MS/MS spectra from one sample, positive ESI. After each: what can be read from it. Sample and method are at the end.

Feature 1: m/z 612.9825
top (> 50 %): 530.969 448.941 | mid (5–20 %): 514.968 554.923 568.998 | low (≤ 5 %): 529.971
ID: Likely inorganic or metal-containing ion. Confidence 0.65. RT 2.7 min.

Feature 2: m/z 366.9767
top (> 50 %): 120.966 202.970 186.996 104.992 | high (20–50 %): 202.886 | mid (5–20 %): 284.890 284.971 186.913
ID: Reads as salt cluster ion (C6H12O10PNa4+). Confidence 0.93. RT 2.7 min.

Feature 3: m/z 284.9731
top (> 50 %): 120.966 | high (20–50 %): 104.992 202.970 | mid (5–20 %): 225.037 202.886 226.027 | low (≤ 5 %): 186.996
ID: Likely inorganic or metal-containing ion. Confidence 0.80. RT 2.6 min.

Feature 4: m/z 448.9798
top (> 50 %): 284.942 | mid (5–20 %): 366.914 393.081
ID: Likely inorganic or metal-containing ion. Confidence 0.65. RT 2.7 min.

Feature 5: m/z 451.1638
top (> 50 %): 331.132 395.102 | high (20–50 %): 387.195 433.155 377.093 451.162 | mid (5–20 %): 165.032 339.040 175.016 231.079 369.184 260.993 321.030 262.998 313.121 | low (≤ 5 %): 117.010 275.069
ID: Precursor loses C4H8 to 395.102. Formula candidates: C19H33O8P2+ 0.16. RT 5.1 min.

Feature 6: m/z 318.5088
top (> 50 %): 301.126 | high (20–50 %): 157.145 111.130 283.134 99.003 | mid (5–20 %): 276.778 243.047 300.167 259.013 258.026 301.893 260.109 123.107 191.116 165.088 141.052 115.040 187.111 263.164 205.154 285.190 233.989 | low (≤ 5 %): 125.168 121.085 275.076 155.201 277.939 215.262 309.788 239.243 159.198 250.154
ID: Small ions: 115.040 C5H7O3+. RT 13.2 min.

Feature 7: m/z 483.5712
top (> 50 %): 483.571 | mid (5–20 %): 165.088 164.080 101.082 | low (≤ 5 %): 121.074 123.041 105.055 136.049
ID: Small ions: 105.055 C4H9O3+, 101.082 C3H9N4+. RT 11.5 min.

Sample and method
Source: Homo sapiens
Acquired on: LTQ Velos ETD
Method: lipidomics LC-MS/MS positive mode
Material: cerebrospinal fluid
Clinical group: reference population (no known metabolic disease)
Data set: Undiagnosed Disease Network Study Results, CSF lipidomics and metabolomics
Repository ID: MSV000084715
